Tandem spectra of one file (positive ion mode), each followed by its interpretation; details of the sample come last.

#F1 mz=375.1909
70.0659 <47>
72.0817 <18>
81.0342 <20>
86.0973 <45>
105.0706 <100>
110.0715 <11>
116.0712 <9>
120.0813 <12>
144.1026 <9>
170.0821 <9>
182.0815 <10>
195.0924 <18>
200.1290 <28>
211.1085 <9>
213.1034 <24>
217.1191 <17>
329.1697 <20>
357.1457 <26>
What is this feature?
By mass alone: 170.0821 C8H12NO3+, 144.1026 C7H14NO2+, 120.0813 C8H10N+, 116.0712 C5H10NO2+, 110.0715 C5H8N3+, 105.0706 C8H9+, 86.0973 C5H12N+, 81.0342 C5H5O+, 70.0659 C4H8N+. Candidate ion formulas, none certain: C20H27N2O5+, score 0.36. Eluted at 446 s.

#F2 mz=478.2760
70.0659 <41> [C4H8N+]
72.0816 <10> [C4H10N+]
86.0972 <25> [C5H12N+]
110.0723 <11> [C5H8N3+]
116.0716 <13> [C5H10NO2+]
154.0865 <12> [C8H12NO2+]
157.1341 <15> [C8H17N2O+]
188.0922 <28> [C8H14NO4+]
214.1082 <10> [C10H16NO4+]
235.1450 <100> [C13H19N2O2+]
247.1444 <18> [C14H19N2O2+]
263.1397 <49>
265.1554 <51>
275.1398 <18>
283.1662 <67> [C14H23N2O4+]
293.1512 <15>
301.1761 <18>
394.2349 <18> [C20H32N3O5+]
Which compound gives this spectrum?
Tentative composition C21H40N3O9+. The call may need more than this one scan. Eluted at 448 s.

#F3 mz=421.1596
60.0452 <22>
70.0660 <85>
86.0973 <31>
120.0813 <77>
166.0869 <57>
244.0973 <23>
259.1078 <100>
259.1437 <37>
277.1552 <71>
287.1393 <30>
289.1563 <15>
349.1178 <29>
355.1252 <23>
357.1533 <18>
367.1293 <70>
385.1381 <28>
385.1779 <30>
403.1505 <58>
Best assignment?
Mass differences fit H2O to 403.1505, 3 H2O to 367.1293, C6H10O5 to 259.1078. By mass alone: 120.0813 C8H10N+, 86.0973 C5H12N+, 70.0660 C4H8N+. Eluted at 448 s.

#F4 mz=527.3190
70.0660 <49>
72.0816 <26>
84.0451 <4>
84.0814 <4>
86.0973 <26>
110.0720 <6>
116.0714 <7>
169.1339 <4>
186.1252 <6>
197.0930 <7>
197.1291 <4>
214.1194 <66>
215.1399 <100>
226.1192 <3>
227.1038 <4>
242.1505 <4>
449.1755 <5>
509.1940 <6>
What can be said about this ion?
By mass alone: 116.0714 C5H10NO2+, 110.0720 C5H8N3+, 86.0973 C5H12N+, 72.0816 C4H10N+, 70.0660 C4H8N+. Eluted at 446 s.

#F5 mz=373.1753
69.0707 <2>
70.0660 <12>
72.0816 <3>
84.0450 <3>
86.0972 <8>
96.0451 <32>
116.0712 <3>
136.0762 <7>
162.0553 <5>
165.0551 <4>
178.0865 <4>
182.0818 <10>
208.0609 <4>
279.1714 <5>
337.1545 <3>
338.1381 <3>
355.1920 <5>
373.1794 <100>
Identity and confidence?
Candidate ion formulas, none certain: C20H25N2O5+, score 0.55. The first would be C20H24N2O5 as [M+H]+. Under C20H25N2O5+: peaks explained: 208.0609 C10H10NO4+, 182.0818 C9H12NO3+, 178.0865 C10H12NO2+, 165.0551 C9H9O3+, 162.0553 C9H8NO2+, 136.0762 C8H10NO+, 116.0712 C5H10NO2+, 96.0451 C5H6NO+, 86.0972 C5H12N+, 84.0450 C4H6NO+, 72.0816 C4H10N+, 70.0660 C4H8N+, 69.0707 C5H9+. Eluted at 447 s.

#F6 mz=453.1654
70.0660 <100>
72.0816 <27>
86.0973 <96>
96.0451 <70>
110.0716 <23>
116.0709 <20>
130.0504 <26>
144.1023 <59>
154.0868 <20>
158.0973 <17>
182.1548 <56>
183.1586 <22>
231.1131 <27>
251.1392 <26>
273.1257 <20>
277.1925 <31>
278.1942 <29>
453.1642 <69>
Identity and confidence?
By mass alone: 158.0973 C11H12N+, 154.0868 C8H12NO2+, 144.1023 C7H14NO2+, 130.0504 C5H8NO3+, 116.0709 C5H10NO2+, 110.0716 C5H8N3+, 96.0451 C5H6NO+, 86.0973 C5H12N+, 72.0816 C4H10N+, 70.0660 C4H8N+. Eluted at 448 s.

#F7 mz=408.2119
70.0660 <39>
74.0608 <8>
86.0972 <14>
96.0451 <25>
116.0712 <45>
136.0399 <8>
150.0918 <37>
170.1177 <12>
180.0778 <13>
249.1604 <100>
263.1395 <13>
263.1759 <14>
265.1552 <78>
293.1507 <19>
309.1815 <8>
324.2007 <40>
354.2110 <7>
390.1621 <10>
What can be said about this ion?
By mass alone: 150.0918 C9H12NO+, 116.0712 C5H10NO2+, 96.0451 C5H6NO+, 86.0972 C5H12N+, 74.0608 C3H8NO+, 70.0660 C4H8N+. Candidate ion formulas, none certain: C20H30N3O6+, score 0.41. Eluted at 447 s.

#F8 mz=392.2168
70.0659 <100> [C4H8N+]
72.0816 <6> [C4H10N+]
86.0972 <23> [C5H12N+]
116.0711 <11> [C5H10NO2+]
120.0810 <8> [C8H10N+]
128.0711 <20> [C6H10NO2+]
136.0762 <26> [C8H10NO+]
165.0550 <9> [C9H9O3+]
182.0819 <11> [C9H12NO3+]
183.1137 <6> [C9H15N2O2+]
183.1498 <74> [C10H19N2O+]
211.1447 <10> [C11H19N2O2+]
229.1556 <64> [C11H21N2O3+]
233.1300 <14> [C13H17N2O2+]
249.1234 <6>
261.1239 <4> [C14H17N2O3+]
374.1692 <9>
392.2226 <7> [C20H30N3O5+ precursor]
What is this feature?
Tentative composition C20H30N3O5+. Eluted at 447 s.

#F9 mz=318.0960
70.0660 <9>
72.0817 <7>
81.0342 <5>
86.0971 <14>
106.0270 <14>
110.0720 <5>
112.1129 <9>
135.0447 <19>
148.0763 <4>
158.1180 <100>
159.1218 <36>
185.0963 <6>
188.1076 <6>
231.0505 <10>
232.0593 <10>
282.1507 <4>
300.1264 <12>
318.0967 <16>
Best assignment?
By mass alone: 158.1180 C8H16NO2+, 112.1129 C7H14N+, 110.0720 C5H8N3+, 86.0971 C5H12N+, 70.0660 C4H8N+. Eluted at 447 s.

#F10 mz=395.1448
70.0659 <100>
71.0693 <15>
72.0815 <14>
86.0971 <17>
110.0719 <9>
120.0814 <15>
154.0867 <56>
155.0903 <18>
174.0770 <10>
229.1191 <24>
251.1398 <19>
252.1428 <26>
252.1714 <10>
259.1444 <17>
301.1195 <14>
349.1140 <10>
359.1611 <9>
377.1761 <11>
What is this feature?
Candidate ion formulas, none certain: C18H23N2O8+, score 0.51. The first would be C18H22N2O8 as [M+H]+. Under C18H23N2O8+: fragments: 301.1195 C16H17N2O4+, 259.1444 C15H19N2O2+, 251.1398 C13H19N2O3+, 229.1191 C10H17N2O4+, 174.0770 C7H12NO4+, 154.0867 C8H12NO2+, 120.0814 C8H10N+, 86.0971 C5H12N+, 72.0815 C4H10N+, 70.0659 C4H8N+. Eluted at 447 s.

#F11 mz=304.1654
86.0972 <10> [C5H12N+]
97.0291 <22> [C5H5O2+]
114.0919 <31> [C6H12NO+]
132.1023 <8> [C6H14NO2+]
142.0867 <14> [C7H12NO2+]
143.0582 <9>
144.1024 <18> [C7H14NO2+]
145.1059 <12>
160.0973 <33> [C7H14NO3+]
194.1180 <62> [C11H16NO2+]
210.1131 <11> [C11H16NO3+]
212.1287 <32> [C11H18NO3+]
230.1395 <19>
240.1238 <8>
258.0820 <11>
258.1342 <100>
263.1396 <7> [C14H19N2O3+]
268.1188 <10>
What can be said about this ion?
Tentative composition C16H22N3O3+. This ion alone may not settle the call. Eluted at 448 s.

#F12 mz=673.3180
70.0660 <57> [C4H8N+]
72.0816 <5> [C4H10N+]
84.0451 <5> [C4H6NO+]
86.0972 <9> [C5H12N+]
110.0720 <6> [C5H8N3+]
116.0709 <5> [C5H10NO2+]
120.0813 <7> [C8H10N+]
156.0770 <4>
199.1083 <14> [C9H15N2O3+]
203.1032 <100> [C8H15N2O4+]
217.1343 <35> [C13H17N2O+]
227.1033 <37> [C10H15N2O4+]
245.1300 <20> [C14H17N2O2+]
324.1566 <13> [C15H22N3O5+]
350.1729 <9> [C17H24N3O5+]
443.2308 <5>
447.2255 <4>
471.2231 <4>
What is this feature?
Tentative composition C32H45N6O10+. Eluted at 447 s.

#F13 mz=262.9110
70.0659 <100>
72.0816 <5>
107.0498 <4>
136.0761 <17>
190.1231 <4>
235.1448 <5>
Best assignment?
Unknown. Eluted at 448 s.

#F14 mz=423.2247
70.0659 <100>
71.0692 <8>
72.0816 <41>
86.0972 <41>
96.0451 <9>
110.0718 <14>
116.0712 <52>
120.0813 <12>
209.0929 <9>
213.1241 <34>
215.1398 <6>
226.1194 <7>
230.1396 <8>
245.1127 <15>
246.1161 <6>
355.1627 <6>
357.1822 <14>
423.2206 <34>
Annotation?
By mass alone: 120.0813 C8H10N+, 116.0712 C5H10NO2+, 110.0718 C5H8N3+, 96.0451 C5H6NO+, 86.0972 C5H12N+, 72.0816 C4H10N+, 70.0659 C4H8N+. Eluted at 446 s.

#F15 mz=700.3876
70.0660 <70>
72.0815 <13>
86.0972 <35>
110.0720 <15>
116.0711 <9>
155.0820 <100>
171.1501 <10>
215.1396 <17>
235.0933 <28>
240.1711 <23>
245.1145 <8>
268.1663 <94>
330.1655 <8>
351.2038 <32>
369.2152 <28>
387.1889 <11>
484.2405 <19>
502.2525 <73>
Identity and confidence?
By mass alone: 171.1501 C9H19N2O+, 155.0820 C7H11N2O2+, 116.0711 C5H10NO2+, 110.0720 C5H8N3+, 86.0972 C5H12N+, 72.0815 C4H10N+, 70.0660 C4H8N+. Eluted at 446 s.

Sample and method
Source given for the study: cereal vinegar sediment (food)
Mass spectrometer: Q Exactive HF-X
Study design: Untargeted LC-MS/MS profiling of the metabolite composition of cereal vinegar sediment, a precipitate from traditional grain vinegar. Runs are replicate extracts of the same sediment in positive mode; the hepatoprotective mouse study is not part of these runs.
Extract: 80% methanol
Method: positive mode, HSS T3, Q Exactive HF-X
Material: cereal vinegar sediment
Study: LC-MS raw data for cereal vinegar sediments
